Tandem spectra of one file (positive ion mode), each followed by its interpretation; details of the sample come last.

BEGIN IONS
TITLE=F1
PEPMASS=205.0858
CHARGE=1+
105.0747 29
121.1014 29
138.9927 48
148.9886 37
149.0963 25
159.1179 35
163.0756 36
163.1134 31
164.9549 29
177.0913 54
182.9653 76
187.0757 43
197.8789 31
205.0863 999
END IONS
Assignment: Best ion formula, uncertain: C12H13O3+. This scan alone may not settle the call. Retention 239 s.

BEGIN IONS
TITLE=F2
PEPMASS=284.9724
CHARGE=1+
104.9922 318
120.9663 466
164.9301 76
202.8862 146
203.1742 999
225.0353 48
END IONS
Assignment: Probably not a sample metabolite as such: salt cluster ion, C6H9O6Na3K+. Estimated probability 0.96. Retention 165 s.

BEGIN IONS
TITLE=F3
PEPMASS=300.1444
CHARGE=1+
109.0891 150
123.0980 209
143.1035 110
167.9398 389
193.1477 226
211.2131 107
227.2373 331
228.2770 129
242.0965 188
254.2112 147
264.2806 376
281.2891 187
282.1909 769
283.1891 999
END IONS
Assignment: No annotation. Retention 282 s.

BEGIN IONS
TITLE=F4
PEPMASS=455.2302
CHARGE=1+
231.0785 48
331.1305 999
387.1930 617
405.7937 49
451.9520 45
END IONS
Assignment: C25H27N8O+; most likely C25H26N8O as [M+H]+. No structure assigned. This scan alone may not settle the call. Estimated probability 0.76. Retention 276 s.
Annotated peaks: 331.1305 = C18H15N6O+ | 387.1930 = C22H23N6O+ (loss of C3H4N2)

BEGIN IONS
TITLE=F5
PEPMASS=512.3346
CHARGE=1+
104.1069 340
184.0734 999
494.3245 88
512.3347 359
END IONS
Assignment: Tentatively the lipid LPC 16:0;O (C24H50NO8P, [M+H]+). Estimated probability 0.99. Retention 213 s.
Annotated peaks: 104.1069 = C5H14NO+ | 184.0734 = C5H15NO4P+ | 494.3245 = C24H49NO7P+ (loss of H2O) | 512.3347 = precursor

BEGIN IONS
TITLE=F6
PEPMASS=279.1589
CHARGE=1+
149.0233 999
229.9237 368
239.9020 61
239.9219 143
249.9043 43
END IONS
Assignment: Tentatively Dibutyl phthalate, CCCCOC(=O)c1ccccc1C(=O)OCCCC or a related isomer (C16H22O4, [M+H]+). Estimated probability 0.61. Retention 293 s.
Annotated peaks: 149.0233 = C8H5O3+
Chance of each structure for C16H22O4 [M+H]+: Dibutyl phthalate, CCCCOC(=O)c1ccccc1C(=O)OCCCC (0.61) | something else (0.39)

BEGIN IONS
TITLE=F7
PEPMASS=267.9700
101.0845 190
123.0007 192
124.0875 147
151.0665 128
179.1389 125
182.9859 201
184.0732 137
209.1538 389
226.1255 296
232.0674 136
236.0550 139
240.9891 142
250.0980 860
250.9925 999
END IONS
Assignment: Likely inorganic or metal-containing ion. This scan alone may not settle the call. Estimated probability 0.78. Retention 178 s.

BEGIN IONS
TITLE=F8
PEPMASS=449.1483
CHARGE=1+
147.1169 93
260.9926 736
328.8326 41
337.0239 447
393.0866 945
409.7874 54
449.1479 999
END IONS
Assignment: Losses from the precursor: C4H8 to 393.0866. Low-mass fragments fit 147.1169 C11H15+. Formula candidates: C20H25N4O6S+, score 0.43; C19H31O8P2+, score 0.39. Retention 300 s.

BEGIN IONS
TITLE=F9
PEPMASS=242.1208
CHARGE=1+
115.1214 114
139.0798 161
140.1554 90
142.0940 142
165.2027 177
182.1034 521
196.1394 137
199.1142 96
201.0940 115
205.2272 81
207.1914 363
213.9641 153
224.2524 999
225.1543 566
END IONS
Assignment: Best ion formula, uncertain: C12H20NO2S+. This scan alone may not settle the call. Much of the strong signal is not assigned to this ion. Retention 207 s.

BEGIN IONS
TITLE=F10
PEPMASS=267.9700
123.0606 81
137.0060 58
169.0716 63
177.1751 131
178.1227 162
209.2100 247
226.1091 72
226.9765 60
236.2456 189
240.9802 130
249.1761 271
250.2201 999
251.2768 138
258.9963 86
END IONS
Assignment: Likely inorganic or metal-containing ion. This scan alone may not settle the call. Estimated probability 0.78. Retention 221 s.

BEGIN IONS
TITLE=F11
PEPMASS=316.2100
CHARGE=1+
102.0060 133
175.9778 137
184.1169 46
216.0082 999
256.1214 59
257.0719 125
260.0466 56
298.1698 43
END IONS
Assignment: Best ion formula, uncertain: C16H30NO5+. This scan alone may not settle the call. Much of the strong signal is not assigned to this ion. Retention 188 s.

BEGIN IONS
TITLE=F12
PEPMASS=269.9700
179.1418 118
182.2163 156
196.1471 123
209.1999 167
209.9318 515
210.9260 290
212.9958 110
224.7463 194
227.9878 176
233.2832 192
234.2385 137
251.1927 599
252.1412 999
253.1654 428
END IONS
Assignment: Likely inorganic or metal-containing ion. This scan alone may not settle the call. Estimated probability 0.78. Retention 194 s.

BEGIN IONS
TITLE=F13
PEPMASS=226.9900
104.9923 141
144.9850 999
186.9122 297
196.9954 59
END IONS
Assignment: Likely inorganic or metal-containing ion. Estimated probability 0.80. Retention 162 s.

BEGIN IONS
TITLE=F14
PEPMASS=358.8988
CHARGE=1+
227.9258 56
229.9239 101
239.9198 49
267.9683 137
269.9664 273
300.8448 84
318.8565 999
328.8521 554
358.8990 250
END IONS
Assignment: Likely inorganic or metal-containing ion. Estimated probability 0.80. Retention 178 s.

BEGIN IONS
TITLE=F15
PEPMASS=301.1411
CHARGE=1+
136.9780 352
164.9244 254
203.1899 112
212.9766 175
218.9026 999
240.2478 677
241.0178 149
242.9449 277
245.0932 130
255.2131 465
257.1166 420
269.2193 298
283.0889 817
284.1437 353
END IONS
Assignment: Best ion formula, uncertain: C16H22NaO4+. This scan alone may not settle the call. Much of the strong signal is not assigned to this ion. Retention 164 s.

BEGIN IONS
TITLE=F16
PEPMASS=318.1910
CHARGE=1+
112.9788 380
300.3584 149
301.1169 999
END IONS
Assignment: Best ion formula, uncertain: C15H28NO6+. This scan alone may not settle the call. Much of the strong signal is not assigned to this ion. Retention 223 s.

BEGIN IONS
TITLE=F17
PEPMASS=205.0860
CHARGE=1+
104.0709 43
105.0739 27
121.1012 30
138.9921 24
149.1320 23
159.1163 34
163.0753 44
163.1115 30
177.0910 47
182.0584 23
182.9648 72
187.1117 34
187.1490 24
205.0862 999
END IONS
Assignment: Best ion formula, uncertain: C12H13O3+. This scan alone may not settle the call. Retention 209 s.

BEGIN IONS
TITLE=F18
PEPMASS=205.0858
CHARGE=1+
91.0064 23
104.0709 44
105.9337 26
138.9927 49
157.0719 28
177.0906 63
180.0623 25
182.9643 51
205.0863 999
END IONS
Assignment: Best ion formula, uncertain: C12H13O3+. Retention 283 s.

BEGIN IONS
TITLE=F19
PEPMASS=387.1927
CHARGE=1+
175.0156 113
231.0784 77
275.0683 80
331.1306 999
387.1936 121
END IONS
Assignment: Losses from the precursor: C4H8 to 331.1306. Formula candidates: C19H32O6P+, score 0.56; C24H28NaO3+, score 0.09. Under C19H32O6P+: fragments: 331.1306 C15H24O6P+, 275.0683 C11H16O6P+, 231.0784 C10H16O4P+, 175.0156 C6H8O4P+. Retention 257 s.

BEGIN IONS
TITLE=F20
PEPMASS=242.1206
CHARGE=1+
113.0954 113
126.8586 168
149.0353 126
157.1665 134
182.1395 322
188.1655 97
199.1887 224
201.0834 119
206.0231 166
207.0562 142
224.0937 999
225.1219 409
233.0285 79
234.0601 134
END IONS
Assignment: Best ion formula, uncertain: C12H20NO2S+. This scan alone may not settle the call. Much of the strong signal is not assigned to this ion. Retention 289 s.

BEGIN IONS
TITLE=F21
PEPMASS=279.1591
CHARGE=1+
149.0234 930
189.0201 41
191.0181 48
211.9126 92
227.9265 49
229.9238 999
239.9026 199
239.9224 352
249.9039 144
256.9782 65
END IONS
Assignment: Best ion formula, uncertain: C16H23O4+. Much of the strong signal is not assigned to this ion. Retention 221 s.

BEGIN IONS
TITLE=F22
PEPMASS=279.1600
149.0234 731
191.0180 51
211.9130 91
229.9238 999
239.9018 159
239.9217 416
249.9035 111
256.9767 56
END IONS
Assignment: Best ion formula, uncertain: C16H23O4+. Much of the strong signal is not assigned to this ion. Retention 190 s.

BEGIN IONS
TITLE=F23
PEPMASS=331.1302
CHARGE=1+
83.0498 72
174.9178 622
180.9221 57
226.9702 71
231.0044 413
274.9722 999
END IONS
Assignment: Best ion formula, uncertain: C18H15N6O+. Possibly formed in the source. Much of the strong signal is not assigned to this ion. Retention 278 s.

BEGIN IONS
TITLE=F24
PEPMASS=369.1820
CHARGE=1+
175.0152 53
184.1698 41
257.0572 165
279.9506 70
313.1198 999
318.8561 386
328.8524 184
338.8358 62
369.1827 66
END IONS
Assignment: Best ion formula, uncertain: C21H25N2O4+. This scan alone may not settle the call. Retention 289 s.

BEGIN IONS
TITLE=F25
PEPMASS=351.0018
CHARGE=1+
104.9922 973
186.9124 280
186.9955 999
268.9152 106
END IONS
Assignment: Probably not a sample metabolite as such: salt cluster ion, C8H12O8Na5+. Estimated probability 0.97. Retention 161 s.

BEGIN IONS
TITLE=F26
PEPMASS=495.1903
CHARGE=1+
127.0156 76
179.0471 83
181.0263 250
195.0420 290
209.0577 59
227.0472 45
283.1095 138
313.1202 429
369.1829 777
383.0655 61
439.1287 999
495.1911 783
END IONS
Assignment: Losses from the precursor: C4H8 to 439.1287. Formula candidates: C21H37O9P2+, score 0.83. Top candidate: [M+H]+ of C21H36O9P2. Under C21H37O9P2+: fragment formulas: 439.1287 C17H29O9P2+, 383.0655 C13H21O9P2+, 369.1829 C19H30O5P+, 313.1202 C15H22O5P+, 283.1095 C14H20O4P+, 227.0472 C10H12O4P+, 209.0577 C7H14O5P+, 195.0420 C6H12O5P+, 181.0263 C5H10O5P+, 179.0471 C6H12O4P+, 127.0156 C2H8O4P+. Retention 258 s.

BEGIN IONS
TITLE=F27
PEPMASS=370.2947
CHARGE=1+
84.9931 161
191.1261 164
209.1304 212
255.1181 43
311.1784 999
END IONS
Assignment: Composition C21H40NO4+; not identified further. This scan alone may not settle the call. Much of the strong signal is not assigned to this ion. Retention 305 s.

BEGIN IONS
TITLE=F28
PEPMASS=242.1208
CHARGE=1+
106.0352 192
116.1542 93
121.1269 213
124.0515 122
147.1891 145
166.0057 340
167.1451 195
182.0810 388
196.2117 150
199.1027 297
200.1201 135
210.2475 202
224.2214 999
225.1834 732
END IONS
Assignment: Best ion formula, uncertain: C12H20NO2S+. This scan alone may not settle the call. Much of the strong signal is not assigned to this ion. Retention 183 s.

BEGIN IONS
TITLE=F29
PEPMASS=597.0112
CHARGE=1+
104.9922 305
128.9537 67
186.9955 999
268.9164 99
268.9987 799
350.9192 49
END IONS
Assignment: Probably not a sample metabolite as such: salt cluster ion, C14H21O14Na8+. Estimated probability 0.94. Retention 164 s.

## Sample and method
Source: Homo sapiens
Acquired on: LTQ Velos ETD
Method: LC-MS/MS lipidomics positive mode
Clinical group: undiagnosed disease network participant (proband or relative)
Material: blood plasma
Study: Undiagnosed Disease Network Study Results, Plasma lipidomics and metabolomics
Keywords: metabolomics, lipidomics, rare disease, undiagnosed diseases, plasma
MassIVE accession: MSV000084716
